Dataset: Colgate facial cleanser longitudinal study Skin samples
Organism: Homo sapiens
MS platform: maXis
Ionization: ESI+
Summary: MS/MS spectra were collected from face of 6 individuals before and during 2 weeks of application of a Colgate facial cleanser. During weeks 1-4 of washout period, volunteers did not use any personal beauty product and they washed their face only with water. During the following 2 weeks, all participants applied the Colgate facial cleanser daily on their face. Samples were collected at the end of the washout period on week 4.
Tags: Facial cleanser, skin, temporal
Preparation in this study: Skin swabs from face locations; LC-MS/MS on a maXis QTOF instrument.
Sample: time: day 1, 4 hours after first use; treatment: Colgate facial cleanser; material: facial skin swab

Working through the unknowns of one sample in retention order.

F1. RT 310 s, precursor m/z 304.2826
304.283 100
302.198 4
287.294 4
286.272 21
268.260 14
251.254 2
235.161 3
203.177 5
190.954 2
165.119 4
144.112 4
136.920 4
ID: Composition C17H38NO3+; not identified further. This scan alone may not settle the call.

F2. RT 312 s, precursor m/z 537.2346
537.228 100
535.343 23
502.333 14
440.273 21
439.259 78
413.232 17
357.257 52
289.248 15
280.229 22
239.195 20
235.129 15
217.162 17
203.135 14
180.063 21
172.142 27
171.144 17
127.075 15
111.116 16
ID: Losses from the precursor: H3PO4 to 439.259. Low-mass fragments fit 111.116 C8H15+.

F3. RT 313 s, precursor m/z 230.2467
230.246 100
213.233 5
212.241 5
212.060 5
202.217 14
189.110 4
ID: C14H32NO+; most likely C14H31NO as [M+H]+. No structure assigned.

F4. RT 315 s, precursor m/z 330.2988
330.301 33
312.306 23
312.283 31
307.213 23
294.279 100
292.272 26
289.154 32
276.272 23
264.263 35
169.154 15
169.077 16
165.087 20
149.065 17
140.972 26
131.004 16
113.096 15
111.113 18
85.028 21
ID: Tentative composition C19H40NO3+. Some main peaks are unassigned, so the spectrum may be mixed.

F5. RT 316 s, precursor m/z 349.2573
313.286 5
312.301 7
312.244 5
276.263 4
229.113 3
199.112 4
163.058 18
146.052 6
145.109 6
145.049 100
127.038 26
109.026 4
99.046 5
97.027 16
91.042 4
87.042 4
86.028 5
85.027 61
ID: C18H37O6+; most likely C18H36O6 as [M+H]+. No structure assigned. This scan alone may not settle the call. Estimated probability 0.74.
Fragment ions: 85.027 C4H5O2+ | 97.027 C5H5O2+ | 127.038 C6H7O3+ | 145.049 C6H9O4+
Structure candidates for C18H36O6 [M+H]+, most likely first: 0.28 Lauryl glucoside, CCCCCCCCCCCCOC1OC(CO)C(O)C(O)C1O | 0.05 2-dodecan-2-yloxy-6-(hydroxymethyl)oxane-3,4,5-triol, CCCCCCCCCCC(C)OC1OC(CO)C(O)C(O)C1O | 0.04 2-dodecan-4-yloxy-6-(hydroxymethyl)oxane-3,4,5-triol, CCCCCCCCC(CCC)OC1OC(CO)C(O)C(O)C1O | 0.04 2-dodecoxy-2,5-bis(hydroxymethyl)oxolane-3,4-diol, CCCCCCCCCCCCOC1(CO)OC(CO)C(O)C1O | 0.03 2-dodecan-3-yloxy-6-(hydroxymethyl)oxane-3,4,5-triol, CCCCCCCCCC(CC)OC1OC(CO)C(O)C(O)C1O | 0.56 not listed

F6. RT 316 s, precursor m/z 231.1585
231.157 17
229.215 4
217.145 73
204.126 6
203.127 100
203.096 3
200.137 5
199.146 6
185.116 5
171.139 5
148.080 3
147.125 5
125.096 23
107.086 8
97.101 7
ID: Tentatively 9-O-ethyl 1-O-methyl nonanedioate, CCOC(=O)CCCCCCCC(=O)OC (C12H22O4, [M+H]+). Class: Fatty Acyls. Estimated probability 0.62.
Fragment ions: 97.101 C7H13+ | 107.086 C8H11+ | 125.096 C8H13O+ | 185.116 C10H17O3+ (C2H6O lost) | 203.127 C10H19O4+ (C2H4 lost) | 217.145 C11H21O4+ (CH2 lost) | 231.157 C12H23O4+ precursor
Structure candidates for C12H22O4 [M+H]+, most likely first: 0.62 9-O-ethyl 1-O-methyl nonanedioate, CCOC(=O)CCCCCCCC(=O)OC | 0.38 not listed

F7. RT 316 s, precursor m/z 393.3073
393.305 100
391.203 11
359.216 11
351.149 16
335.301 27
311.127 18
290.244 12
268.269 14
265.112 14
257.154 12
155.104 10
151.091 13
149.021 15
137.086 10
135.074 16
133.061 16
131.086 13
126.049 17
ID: Tentative composition C21H42N2NaO3+. This scan alone may not settle the call.

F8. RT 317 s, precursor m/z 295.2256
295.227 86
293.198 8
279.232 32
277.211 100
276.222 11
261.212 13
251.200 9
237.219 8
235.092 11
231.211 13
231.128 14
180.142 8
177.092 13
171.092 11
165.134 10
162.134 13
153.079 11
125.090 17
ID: Composition C18H31O3+; not identified further. This scan alone may not settle the call.

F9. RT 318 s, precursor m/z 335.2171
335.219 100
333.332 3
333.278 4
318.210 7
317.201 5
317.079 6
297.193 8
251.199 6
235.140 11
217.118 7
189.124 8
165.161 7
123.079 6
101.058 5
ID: Tentative composition C18H32NaO4+. This scan alone may not settle the call.

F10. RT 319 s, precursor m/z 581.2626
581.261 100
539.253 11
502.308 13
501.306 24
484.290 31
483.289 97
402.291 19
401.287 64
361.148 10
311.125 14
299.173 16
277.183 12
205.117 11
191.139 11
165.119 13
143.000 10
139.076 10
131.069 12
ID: Tentative composition C24H46NaO12S+. This scan alone may not settle the call. Estimated probability 0.64.
Fragment ions: 139.076 C8H11O2+ | 143.000 C2H7O5S+ | 191.139 C11H20NaO+ | 277.183 C14H29O3S+ | 361.148 C14H26NaO9+ | 483.289 C24H44NaO8+ (H2O4S lost) | 501.306 C24H46NaO9+ (SO3 lost) | 581.261 C24H46NaO12S+ precursor

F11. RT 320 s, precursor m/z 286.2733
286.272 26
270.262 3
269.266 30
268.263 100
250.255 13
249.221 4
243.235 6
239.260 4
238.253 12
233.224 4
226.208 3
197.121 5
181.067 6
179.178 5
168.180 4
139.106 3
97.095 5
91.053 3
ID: C17H36NO2+; most likely C17H35NO2 as [M+H]+. No structure assigned. This scan alone may not settle the call. Estimated probability 0.86.
Fragment ions: 238.253 C16H32N+ (CH4O2 lost) | 268.263 C17H34NO+ (H2O lost) | 286.272 C17H36NO2+ precursor

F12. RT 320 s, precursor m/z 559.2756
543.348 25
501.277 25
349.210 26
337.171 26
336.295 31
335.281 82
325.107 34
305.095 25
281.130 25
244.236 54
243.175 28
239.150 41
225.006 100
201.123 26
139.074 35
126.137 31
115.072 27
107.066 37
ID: Composition C24H47O12S+; not identified further. This scan alone may not settle the call.

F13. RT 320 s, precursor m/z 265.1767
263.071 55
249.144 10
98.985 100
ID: Tentative composition C14H26NaO3+.

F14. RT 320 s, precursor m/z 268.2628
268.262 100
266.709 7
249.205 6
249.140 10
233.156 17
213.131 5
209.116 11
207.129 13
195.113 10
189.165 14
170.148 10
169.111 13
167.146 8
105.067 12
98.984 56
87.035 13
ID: Composition C17H34NO+; not identified further. This scan alone may not settle the call. Some main peaks are unassigned, so the spectrum may be mixed.

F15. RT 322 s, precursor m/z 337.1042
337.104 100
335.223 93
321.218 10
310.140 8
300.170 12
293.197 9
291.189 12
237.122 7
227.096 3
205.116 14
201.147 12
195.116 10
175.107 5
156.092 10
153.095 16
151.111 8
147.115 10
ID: Tentative composition C18H18NaO5+. This ion alone may not settle the call. Some main peaks are unassigned, so the spectrum may be mixed.

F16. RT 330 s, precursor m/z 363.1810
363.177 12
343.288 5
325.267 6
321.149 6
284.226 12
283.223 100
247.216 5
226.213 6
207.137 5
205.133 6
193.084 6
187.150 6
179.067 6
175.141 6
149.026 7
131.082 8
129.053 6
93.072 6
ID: C15H32NaO6S+; most likely C15H32O6S as [M+Na]+. No structure assigned. This scan alone may not settle the call. Estimated probability 0.80.
Fragment ions: 129.053 C4H10NaO3+ | 149.026 C5H9O3S+ | 187.150 C11H23S+ | 283.223 C15H32NaO3+ (SO3 lost) | 363.177 C15H32NaO6S+ precursor
Structure candidates for C15H32O6S [M+Na]+, most likely first: 0.18 2-(2-undecoxyethoxy)ethyl hydrogen sulfate, CCCCCCCCCCCOCCOCCOS(=O)(=O)O | 0.09 (3-dodecoxy-2-hydroxypropyl) hydrogen sulfate, CCCCCCCCCCCCOCC(O)COS(=O)(=O)O | 0.03 (2-dodecoxy-3-hydroxypropyl) hydrogen sulfate, CCCCCCCCCCCCOC(CO)COS(=O)(=O)O | 0.70 not listed

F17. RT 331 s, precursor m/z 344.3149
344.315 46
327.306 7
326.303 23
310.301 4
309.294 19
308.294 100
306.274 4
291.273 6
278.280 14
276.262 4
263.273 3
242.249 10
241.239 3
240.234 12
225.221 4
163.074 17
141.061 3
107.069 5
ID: C20H42NO3+; most likely C20H41NO3 as [M+H]+. No structure assigned. This scan alone may not settle the call. Estimated probability 0.76.
Fragment ions: 242.249 C15H32NO+ | 308.294 C20H38NO+ (2 H2O lost) | 326.303 C20H40NO2+ (H2O lost)

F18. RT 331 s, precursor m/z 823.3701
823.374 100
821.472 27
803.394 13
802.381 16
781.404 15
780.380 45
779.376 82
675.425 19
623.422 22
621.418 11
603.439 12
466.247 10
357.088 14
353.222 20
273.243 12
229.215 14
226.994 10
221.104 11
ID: Tentative composition C39H60NaO17+.

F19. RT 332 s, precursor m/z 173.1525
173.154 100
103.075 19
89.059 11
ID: C10H21O2+; most likely C10H20O2 as [M+H]+. No structure assigned. Estimated probability 0.88.
Fragment ions: 103.075 C5H11O2+ (C5H10 lost) | 173.154 C10H21O2+ precursor
Structure candidates for C10H20O2 [M+H]+, most likely first: 0.20 Methyl nonanoate, CCCCCCCCC(=O)OC | 0.13 Capric acid, CCCCCCCCCC(=O)O | 0.67 not listed

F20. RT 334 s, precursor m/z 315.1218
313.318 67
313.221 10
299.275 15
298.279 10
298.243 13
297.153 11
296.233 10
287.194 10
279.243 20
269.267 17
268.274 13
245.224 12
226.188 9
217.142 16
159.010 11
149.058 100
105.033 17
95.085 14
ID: Tentative composition C18H19O5+. Some main peaks are unassigned, so the spectrum may be mixed.

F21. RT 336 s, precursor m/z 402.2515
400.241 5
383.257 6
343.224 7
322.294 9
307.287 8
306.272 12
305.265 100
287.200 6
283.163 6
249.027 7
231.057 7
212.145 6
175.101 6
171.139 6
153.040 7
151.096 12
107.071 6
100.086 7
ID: Composition C17H40NO7S+; not identified further. This ion alone may not settle the call. Some main peaks are unassigned, so the spectrum may be mixed.

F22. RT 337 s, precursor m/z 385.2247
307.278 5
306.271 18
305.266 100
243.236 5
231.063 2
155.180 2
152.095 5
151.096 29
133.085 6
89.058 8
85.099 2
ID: [M+H]+ of C17H36O7S; a weak lead is 2-[2-(2-undecoxyethoxy)ethoxy]ethyl hydrogen sulfate, CCCCCCCCCCCOCCOCCOCCOS(=O)(=O)O or something close to it. This scan alone may not settle the call. Estimated probability 0.61.
Fragment ions: 133.085 C6H13O3+ | 151.096 C6H15O4+ | 305.266 C17H37O4+ (SO3 lost)
Structure candidates for C17H36O7S [M+H]+, most likely first: 0.61 2-[2-(2-undecoxyethoxy)ethoxy]ethyl hydrogen sulfate, CCCCCCCCCCCOCCOCCOCCOS(=O)(=O)O | 0.39 not listed

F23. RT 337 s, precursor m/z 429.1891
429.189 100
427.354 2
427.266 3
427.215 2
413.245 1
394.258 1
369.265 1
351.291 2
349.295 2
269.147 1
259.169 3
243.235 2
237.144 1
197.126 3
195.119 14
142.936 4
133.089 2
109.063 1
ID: Tentative composition C22H30NaO7+. This scan alone may not settle the call.

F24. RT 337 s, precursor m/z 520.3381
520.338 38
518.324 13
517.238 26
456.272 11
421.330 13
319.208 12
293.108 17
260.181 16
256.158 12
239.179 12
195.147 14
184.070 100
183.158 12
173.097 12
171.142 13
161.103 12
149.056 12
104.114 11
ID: Composition C26H51NO7P+; not identified further. This scan alone may not settle the call.

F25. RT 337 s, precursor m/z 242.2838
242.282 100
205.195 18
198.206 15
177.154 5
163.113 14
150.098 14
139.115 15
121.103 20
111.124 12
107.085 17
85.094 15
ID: Tentative composition C16H36N+. Some main peaks are unassigned, so the spectrum may be mixed.
